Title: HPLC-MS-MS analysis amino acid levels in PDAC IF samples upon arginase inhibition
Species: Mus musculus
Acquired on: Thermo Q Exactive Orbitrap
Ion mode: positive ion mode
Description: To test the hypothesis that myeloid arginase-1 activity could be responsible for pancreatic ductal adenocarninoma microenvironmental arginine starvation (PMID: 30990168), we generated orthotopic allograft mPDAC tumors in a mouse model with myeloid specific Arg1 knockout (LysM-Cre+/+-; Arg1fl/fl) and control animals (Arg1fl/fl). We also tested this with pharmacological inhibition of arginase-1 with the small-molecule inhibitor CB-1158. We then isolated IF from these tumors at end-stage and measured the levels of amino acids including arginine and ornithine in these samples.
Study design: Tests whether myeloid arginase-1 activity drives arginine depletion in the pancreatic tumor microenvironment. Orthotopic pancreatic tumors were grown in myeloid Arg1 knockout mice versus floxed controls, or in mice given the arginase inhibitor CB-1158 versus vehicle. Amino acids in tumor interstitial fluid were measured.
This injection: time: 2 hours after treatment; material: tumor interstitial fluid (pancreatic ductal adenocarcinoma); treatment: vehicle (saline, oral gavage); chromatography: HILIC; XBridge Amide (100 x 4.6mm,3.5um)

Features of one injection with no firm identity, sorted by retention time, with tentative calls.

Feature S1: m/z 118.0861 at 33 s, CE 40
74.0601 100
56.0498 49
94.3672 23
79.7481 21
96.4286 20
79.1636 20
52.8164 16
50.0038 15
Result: Ion formula C5H12NO2+; adduct and structure open. Estimated probability 0.99.

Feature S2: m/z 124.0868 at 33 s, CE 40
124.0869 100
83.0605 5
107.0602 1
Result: Mass differences fit NH3 to 107.0602. Ion formula C6H10N3+; adduct and structure open. This scan alone may not settle the call. Estimated probability 0.98.

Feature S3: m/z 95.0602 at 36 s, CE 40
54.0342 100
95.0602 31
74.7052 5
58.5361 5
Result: Ion formula C5H7N2+; adduct and structure open. This scan alone may not settle the call. Estimated probability 0.97.

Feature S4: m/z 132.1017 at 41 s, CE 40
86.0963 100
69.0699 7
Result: Mass differences fit CH2O2 to 86.0963. Ion C6H14NO2+, likely [M+H]+ of C6H13NO2; structure open. Class: Carboxylic acids and derivatives. Estimated probability 0.85.
Possible structures for C6H13NO2 [M+H]+ (probability): 0.34 Leucine, CC(C)CC(N)C(=O)O; 0.08 Isoleucine, CCC(C)C(N)C(=O)O; 0.58 not listed

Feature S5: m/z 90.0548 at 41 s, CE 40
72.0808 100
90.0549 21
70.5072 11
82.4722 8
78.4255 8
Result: Ion formula C3H8NO2+; adduct and structure open. This scan alone may not settle the call. Some main peaks are unassigned, so the spectrum may be mixed.

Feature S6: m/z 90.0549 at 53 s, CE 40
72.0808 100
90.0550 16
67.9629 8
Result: Ion formula C3H8NO2+; adduct and structure open. This scan alone may not settle the call. Some main peaks are unassigned, so the spectrum may be mixed.

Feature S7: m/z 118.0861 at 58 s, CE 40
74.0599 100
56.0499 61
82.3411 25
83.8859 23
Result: Ion formula C5H12NO2+; adduct and structure open. Estimated probability 0.99.

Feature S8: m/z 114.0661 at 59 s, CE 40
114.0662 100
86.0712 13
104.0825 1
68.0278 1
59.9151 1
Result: Mass differences fit CO to 86.0712. Ion C4H8N3O+, likely [M+H]+ of C4H7N3O; structure open. Estimated probability 0.89.
Possible structures for C4H7N3O [M+H]+ (probability): 0.11 Creatinine, Cn1cc(O)nc1N; 0.89 not listed

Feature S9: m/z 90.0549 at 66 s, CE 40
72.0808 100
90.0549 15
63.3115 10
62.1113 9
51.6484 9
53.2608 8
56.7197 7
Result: Ion formula C3H8NO2+; adduct and structure open. This scan alone may not settle the call. Some main peaks are unassigned, so the spectrum may be mixed.

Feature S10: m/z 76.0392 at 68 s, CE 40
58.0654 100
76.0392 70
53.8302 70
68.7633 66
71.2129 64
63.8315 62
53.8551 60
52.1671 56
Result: Ion formula probably C2H6NO2+. This scan alone may not settle the call. Some main peaks are unassigned, so the spectrum may be mixed.

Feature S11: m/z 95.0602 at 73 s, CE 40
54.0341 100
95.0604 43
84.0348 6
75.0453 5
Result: Ion formula C5H7N2+; adduct and structure open. This scan alone may not settle the call. Estimated probability 0.98.

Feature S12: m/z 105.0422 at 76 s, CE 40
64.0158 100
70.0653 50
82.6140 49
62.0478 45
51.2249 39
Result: Ion formula probably C4H6N2Na+. Some main peaks are unassigned, so the spectrum may be mixed.

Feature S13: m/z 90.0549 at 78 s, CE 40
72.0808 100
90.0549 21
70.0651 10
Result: Ion formula C3H8NO2+; adduct and structure open. Some main peaks are unassigned, so the spectrum may be mixed.

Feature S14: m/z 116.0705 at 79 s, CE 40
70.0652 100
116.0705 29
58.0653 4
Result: Mass differences fit CH2O2 to 70.0652. Ion C5H10NO2+, likely [M+H]+ of C5H9NO2; structure open. Class: Carboxylic acids and derivatives. Estimated probability 0.77.
Possible structures for C5H9NO2 [M+H]+ (probability): 0.34 Proline, O=C(O)C1CCCN1; 0.66 not listed

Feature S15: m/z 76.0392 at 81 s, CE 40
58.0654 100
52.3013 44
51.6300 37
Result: Ion formula probably C2H6NO2+. This scan alone may not settle the call. Some main peaks are unassigned, so the spectrum may be mixed.

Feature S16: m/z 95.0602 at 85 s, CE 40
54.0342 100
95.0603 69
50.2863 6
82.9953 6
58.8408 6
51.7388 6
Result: Ion formula C5H7N2+; adduct and structure open. Estimated probability 1.00.
